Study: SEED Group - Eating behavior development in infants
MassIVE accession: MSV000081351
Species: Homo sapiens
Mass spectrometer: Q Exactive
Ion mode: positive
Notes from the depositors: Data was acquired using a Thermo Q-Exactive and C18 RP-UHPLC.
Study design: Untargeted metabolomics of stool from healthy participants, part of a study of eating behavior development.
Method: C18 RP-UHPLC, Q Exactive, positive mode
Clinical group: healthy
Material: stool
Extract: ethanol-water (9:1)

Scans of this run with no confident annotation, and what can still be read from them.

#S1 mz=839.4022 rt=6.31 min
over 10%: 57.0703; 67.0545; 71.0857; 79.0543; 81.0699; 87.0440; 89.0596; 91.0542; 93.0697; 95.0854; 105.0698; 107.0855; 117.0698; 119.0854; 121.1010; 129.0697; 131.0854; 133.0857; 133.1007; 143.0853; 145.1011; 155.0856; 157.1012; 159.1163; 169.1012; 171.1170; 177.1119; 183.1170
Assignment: Small ions: 131.0854 C10H11+, 105.0698 C8H9+, 95.0854 C7H11+, 93.0697 C7H9+, 91.0542 C7H7+, 89.0596 C4H9O2+, 87.0440 C4H7O2+, 81.0699 C6H9+. Commonly read as 91.0542 (benzyl or tropylium), 89.0596 (polyethylene glycol unit), though other structures fit. No formula scored well. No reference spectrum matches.

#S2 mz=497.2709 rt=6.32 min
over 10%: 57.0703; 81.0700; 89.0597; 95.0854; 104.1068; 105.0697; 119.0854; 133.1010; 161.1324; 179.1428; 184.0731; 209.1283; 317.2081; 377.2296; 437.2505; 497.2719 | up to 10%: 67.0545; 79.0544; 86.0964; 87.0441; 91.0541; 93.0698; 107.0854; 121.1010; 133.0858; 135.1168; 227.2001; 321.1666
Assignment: Neutral losses: C2H4O2 to 437.2505, C6H12O6 to 317.2081. Small ions: 161.1324 C12H17+, 119.0854 C9H11+, 105.0697 C8H9+, 104.1068 C5H14NO+, 95.0854 C7H11+, 89.0597 C4H9O2+, 81.0700 C6H9+, 57.0703 C4H9+. Commonly read as 104.1068 (choline), 89.0597 (polyethylene glycol unit), though other structures fit. No formula scored well. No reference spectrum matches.

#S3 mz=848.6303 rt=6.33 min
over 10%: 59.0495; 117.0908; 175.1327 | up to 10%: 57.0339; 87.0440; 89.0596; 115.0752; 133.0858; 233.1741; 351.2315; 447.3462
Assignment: Likely CC(O)COC(C)COC(C)COC(C)COC(C)COC(C)COC(C)COC(C)COC(C)COC(C)COC(C)COC(C)COC(C)COC(C)CO (C42H86O15, [M+NH4]+). Likely class: Organooxygen compounds. Confidence 0.78.
Ranked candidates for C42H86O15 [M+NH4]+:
0.78 CC(O)COC(C)COC(C)COC(C)COC(C)COC(C)COC(C)COC(C)COC(C)COC(C)COC(C)COC(C)COC(C)COC(C)CO
0.22 none of these

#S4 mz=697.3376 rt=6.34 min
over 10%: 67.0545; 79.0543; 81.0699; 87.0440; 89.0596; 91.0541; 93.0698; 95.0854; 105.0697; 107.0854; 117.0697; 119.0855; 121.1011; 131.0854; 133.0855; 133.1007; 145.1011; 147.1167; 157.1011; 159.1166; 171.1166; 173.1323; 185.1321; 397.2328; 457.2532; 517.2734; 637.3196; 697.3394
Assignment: Neutral losses: C6H12O6 to 517.2734. Small ions: 131.0854 C10H11+, 119.0855 C9H11+, 95.0854 C7H11+, 93.0698 C7H9+, 91.0541 C7H7+, 89.0596 C4H9O2+, 81.0699 C6H9+, 79.0543 C6H7+. Commonly read as 91.0541 (benzyl or tropylium), 89.0596 (polyethylene glycol unit), though other structures fit. Candidate ion formulas, none certain: C30H53N2O16+ (score 0.31, explains 100%); C42H49O9+ (score 0.18, explains 96%). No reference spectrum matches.

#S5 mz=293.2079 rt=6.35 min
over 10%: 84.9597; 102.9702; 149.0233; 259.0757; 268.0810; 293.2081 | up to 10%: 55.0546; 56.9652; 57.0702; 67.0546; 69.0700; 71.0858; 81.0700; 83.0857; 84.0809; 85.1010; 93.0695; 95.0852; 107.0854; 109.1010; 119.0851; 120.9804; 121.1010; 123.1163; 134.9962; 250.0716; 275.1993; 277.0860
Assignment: Ion formula probably C16H30NaO3+. Another ion of the same compound would help confirm this.

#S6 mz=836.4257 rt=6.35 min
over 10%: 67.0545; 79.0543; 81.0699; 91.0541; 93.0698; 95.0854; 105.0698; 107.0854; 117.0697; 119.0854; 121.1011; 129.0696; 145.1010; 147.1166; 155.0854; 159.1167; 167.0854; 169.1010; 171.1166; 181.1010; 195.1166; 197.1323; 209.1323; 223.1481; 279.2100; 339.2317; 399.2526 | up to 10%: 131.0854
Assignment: Small ions: 129.0696 C10H9+, 121.1011 C9H13+, 119.0854 C9H11+, 105.0698 C8H9+, 95.0854 C7H11+, 93.0698 C7H9+, 91.0541 C7H7+, 79.0543 C6H7+. Commonly read as 91.0541 (benzyl or tropylium), though other structures fit. No formula scored well. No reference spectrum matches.

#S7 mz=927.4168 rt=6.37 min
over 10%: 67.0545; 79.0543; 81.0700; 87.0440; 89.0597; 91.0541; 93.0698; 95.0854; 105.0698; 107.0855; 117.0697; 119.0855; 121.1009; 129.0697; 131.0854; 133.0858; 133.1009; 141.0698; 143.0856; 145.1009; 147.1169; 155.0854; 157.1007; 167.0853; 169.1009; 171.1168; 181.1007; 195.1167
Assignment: Small ions: 131.0854 C10H11+, 117.0697 C9H9+, 105.0698 C8H9+, 95.0854 C7H11+, 93.0698 C7H9+, 91.0541 C7H7+, 81.0700 C6H9+, 79.0543 C6H7+. Commonly read as 91.0541 (benzyl or tropylium), though other structures fit. No formula scored well. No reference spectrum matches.

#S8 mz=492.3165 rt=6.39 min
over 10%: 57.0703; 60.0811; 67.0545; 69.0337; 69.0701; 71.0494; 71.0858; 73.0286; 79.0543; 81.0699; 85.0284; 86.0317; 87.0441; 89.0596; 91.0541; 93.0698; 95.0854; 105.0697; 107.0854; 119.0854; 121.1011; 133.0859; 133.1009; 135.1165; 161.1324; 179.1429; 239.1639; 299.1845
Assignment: Likely formula C24H42O9 ([M+NH4]+, ion C24H46NO9+). This scan alone may not settle the call. Confidence 0.88.
